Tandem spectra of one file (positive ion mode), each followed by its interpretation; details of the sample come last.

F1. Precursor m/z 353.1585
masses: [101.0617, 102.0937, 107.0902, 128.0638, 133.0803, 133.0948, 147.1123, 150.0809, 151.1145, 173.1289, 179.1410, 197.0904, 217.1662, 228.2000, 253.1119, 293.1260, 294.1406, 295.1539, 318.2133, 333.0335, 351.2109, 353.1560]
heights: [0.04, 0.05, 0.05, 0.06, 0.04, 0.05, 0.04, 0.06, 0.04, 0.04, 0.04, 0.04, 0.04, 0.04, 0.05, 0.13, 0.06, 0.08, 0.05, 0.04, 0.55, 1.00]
Tentative composition C16H26NaO7+. A better scan would help confirm this. It comes off at 156 s.

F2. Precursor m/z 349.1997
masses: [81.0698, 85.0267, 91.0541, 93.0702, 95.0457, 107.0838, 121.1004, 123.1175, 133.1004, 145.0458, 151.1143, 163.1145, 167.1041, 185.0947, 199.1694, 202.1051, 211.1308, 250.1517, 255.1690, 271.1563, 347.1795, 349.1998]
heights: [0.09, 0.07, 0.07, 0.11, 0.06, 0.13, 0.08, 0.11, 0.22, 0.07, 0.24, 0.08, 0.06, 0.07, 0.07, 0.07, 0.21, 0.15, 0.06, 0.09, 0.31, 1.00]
Tentative composition C20H29O5+. A better scan would help confirm this. It comes off at 156 s.

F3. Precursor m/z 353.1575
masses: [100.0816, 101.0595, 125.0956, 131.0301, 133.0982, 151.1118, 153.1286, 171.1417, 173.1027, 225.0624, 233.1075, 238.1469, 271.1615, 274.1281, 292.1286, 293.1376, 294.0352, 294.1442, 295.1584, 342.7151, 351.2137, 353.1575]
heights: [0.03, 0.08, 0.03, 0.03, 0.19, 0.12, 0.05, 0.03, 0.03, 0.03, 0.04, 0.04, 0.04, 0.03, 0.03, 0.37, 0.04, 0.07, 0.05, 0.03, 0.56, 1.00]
Tentative composition C16H26NaO7+. It comes off at 156 s.
Assigned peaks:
101.0595: C5H9O2+
125.0956: C8H13O+
151.1118: C10H15O+
353.1575: precursor

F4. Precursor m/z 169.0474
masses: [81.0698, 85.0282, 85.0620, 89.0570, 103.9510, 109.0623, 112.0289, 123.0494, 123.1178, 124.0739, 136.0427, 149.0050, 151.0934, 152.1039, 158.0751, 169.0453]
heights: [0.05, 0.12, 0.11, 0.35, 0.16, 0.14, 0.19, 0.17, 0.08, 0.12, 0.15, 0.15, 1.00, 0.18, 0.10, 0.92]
Low-mass fragments fit 85.0282 C4H5O2+. Formula: undetermined. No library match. It comes off at 157 s.

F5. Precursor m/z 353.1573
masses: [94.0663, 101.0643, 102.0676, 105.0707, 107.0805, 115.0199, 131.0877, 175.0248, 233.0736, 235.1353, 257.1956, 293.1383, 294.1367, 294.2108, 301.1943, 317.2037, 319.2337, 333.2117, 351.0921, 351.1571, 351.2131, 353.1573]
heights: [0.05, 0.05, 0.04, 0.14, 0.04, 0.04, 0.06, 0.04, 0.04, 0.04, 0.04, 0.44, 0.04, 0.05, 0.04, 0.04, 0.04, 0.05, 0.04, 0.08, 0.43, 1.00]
Tentative composition C16H26NaO7+. It comes off at 157 s.

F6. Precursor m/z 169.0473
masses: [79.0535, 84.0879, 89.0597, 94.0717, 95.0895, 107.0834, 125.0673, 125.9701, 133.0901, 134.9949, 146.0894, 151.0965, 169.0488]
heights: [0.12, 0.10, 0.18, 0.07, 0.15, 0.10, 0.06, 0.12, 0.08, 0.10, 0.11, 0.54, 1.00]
Low-mass fragments fit 89.0597 C4H9O2+, 79.0535 C6H7+. Often a marker: 89.0597 (polyethylene glycol unit); isomers are possible. Formula: undetermined. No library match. It comes off at 157 s.

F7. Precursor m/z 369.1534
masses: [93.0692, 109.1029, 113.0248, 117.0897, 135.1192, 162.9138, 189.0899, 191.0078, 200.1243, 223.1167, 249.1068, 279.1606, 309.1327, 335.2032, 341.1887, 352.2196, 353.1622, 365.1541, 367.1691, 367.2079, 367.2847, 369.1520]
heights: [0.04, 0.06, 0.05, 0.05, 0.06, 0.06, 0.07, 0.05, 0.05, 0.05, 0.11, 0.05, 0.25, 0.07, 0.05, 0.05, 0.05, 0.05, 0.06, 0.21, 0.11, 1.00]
Tentative composition C16H26NaO8+. A better scan would help confirm this. It comes off at 158 s.

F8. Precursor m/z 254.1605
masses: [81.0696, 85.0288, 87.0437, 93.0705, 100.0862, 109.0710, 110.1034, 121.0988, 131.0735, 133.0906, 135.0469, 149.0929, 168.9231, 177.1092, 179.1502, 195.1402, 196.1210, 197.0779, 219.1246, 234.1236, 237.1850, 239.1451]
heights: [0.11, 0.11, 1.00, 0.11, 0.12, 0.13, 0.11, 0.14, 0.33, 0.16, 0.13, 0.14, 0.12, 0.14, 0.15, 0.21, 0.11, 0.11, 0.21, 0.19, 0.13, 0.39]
Tentative composition C10H24NO6+. This spectrum alone may not be enough to confirm it. Much of the strong signal is not assigned to this ion. It comes off at 158 s.

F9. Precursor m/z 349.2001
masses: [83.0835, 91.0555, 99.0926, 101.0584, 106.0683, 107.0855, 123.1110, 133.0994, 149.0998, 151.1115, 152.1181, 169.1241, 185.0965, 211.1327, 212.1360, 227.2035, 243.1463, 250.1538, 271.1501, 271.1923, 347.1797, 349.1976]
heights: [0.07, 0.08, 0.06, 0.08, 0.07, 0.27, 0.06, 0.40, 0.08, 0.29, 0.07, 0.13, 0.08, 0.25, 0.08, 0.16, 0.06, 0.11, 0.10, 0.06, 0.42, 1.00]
Low-mass fragments fit 107.0855 C8H11+, 99.0926 C5H11N2+. Formula: undetermined. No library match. It comes off at 159 s.

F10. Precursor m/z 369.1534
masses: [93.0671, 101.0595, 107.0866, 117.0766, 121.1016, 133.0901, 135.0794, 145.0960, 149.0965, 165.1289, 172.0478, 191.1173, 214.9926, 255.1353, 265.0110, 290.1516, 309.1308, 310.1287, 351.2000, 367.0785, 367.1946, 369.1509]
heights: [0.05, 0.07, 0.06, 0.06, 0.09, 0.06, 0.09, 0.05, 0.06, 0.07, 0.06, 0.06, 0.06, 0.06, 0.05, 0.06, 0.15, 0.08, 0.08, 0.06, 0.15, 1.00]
Tentative composition C16H26NaO8+. A better scan would help confirm this. It comes off at 159 s.

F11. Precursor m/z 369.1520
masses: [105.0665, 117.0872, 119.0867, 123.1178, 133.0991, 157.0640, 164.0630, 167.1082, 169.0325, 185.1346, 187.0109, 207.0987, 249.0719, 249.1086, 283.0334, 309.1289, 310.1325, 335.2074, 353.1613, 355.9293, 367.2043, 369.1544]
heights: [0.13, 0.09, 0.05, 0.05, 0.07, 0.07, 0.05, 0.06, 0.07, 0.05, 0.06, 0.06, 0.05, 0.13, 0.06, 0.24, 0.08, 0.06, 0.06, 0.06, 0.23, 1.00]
Tentative composition C16H26NaO8+. It comes off at 161 s.

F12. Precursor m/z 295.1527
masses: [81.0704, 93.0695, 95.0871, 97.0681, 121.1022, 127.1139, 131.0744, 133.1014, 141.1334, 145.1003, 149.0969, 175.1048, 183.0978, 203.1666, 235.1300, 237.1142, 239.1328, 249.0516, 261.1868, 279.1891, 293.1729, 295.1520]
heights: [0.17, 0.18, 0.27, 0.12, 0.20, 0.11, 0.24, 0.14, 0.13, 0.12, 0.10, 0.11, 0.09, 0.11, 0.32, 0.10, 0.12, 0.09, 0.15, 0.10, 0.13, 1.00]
Tentative composition C14H24NaO5+. A better scan would help confirm this. It comes off at 161 s.

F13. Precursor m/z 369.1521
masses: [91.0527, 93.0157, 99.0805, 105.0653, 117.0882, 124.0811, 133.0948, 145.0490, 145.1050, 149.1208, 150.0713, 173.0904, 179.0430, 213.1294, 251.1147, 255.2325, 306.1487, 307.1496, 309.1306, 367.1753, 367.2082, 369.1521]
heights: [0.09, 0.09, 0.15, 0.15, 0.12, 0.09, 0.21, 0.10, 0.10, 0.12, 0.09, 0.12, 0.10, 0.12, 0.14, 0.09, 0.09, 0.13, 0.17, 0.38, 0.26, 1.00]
Tentative composition C16H26NaO8+. A better scan would help confirm this. It comes off at 163 s.

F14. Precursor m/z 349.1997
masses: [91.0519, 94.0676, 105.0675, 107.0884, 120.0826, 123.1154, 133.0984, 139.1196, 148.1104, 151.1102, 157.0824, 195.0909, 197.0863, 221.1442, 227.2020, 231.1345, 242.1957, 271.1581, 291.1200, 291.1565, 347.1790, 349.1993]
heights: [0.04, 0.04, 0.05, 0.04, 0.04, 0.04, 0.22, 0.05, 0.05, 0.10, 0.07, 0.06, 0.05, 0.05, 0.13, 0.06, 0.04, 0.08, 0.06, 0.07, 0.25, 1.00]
Formula: undetermined. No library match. It comes off at 163 s.

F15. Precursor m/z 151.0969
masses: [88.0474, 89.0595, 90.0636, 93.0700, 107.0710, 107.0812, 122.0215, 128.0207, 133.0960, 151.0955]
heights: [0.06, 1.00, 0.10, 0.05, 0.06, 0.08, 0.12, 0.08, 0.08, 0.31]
Ion C6H15O4+, likely [M+H]+ of C6H14O4; structure open. A better scan would help confirm this. It comes off at 165 s.
Possible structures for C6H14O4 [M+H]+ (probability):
Triethylene glycol, OCCOCCOCCO: 0.44
other: 0.56
Assigned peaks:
89.0595: C4H9O2+ (loss of C2H6O2)
107.0710: C4H11O3+ (loss of C2H4O)
151.0955: precursor

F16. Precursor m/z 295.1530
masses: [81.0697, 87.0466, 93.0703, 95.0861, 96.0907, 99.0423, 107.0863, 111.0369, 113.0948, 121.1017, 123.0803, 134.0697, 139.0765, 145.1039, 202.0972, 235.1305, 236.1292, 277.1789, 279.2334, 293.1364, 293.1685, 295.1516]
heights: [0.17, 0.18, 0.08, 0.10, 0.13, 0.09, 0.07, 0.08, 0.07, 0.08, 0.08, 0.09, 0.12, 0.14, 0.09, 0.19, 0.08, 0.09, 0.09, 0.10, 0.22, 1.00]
Tentative composition C14H24NaO5+. A better scan would help confirm this. It comes off at 165 s.

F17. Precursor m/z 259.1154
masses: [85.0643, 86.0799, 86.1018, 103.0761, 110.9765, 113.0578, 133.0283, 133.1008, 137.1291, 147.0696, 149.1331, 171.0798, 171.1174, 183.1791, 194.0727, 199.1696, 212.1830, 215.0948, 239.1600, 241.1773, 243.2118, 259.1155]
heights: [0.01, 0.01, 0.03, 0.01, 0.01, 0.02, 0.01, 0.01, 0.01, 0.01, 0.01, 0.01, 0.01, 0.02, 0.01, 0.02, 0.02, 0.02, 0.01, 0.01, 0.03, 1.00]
Precursor loses C6H10O4 to 113.0578. Low-mass fragments fit 171.1174 C13H15+, 133.1008 C10H13+, 103.0761 C5H11O2+. Formula: undetermined. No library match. It comes off at 166 s.

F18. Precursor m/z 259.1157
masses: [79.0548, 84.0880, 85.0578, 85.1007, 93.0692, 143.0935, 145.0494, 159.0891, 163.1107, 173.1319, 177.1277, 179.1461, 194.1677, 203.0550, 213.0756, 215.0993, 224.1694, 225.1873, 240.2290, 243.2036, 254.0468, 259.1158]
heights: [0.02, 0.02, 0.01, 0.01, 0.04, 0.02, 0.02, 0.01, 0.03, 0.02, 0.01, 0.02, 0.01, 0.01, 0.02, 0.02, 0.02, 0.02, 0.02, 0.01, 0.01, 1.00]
Low-mass fragments fit 173.1319 C13H17+, 93.0692 C7H9+, 85.1007 C6H13+, 79.0548 C6H7+. Formula: undetermined. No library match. It comes off at 167 s.

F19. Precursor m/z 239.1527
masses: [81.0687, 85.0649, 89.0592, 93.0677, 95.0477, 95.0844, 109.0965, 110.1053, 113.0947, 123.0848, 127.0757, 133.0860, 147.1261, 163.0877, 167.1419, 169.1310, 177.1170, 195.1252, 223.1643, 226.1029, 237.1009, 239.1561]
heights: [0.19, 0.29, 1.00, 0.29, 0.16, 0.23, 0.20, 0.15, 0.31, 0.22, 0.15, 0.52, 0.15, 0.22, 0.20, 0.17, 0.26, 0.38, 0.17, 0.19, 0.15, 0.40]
Low-mass fragments fit 89.0592 C4H9O2+. Often a marker: 89.0592 (polyethylene glycol unit); isomers are possible. Formula: undetermined. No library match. It comes off at 167 s.

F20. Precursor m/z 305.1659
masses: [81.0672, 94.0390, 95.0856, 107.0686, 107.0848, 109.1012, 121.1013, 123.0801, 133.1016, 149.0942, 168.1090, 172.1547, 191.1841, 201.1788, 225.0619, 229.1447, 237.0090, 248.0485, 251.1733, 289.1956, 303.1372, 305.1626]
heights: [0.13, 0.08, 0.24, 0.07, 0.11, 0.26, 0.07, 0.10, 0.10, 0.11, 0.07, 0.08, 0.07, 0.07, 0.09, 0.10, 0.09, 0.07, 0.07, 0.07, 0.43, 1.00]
Low-mass fragments fit 133.1016 C10H13+, 121.1013 C9H13+, 109.1012 C8H13+, 107.0848 C8H11+, 95.0856 C7H11+. Formula: undetermined. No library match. It comes off at 168 s.

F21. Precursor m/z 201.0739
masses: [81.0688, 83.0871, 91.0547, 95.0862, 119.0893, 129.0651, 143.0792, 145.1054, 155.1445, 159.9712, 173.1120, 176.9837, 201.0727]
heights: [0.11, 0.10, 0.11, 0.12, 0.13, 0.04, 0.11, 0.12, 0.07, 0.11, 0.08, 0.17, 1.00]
Low-mass fragments fit 129.0651 C5H9N2O2+, 91.0547 C7H7+. Often a marker: 91.0547 (benzyl or tropylium); isomers are possible. Formula: undetermined. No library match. It comes off at 169 s.

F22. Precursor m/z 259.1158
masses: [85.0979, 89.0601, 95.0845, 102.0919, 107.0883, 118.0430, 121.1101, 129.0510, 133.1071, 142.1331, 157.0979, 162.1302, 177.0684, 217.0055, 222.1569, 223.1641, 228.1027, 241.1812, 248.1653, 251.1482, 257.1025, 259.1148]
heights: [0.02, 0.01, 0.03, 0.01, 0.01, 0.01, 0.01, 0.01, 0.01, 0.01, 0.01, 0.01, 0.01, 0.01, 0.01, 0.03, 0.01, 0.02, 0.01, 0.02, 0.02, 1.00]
Low-mass fragments fit 102.0919 C5H12NO+, 89.0601 C4H9O2+. Often a marker: 89.0601 (polyethylene glycol unit); isomers are possible. Formula: undetermined. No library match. It comes off at 171 s.

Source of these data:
MS platform: maXis
Study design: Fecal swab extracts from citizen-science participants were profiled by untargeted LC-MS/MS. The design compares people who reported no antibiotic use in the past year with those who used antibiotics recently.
Run type: blank
Method: RP C18 LC-MS/MS positive, maXis qTOF
Dataset: AMG 500 antibiotics 09222016
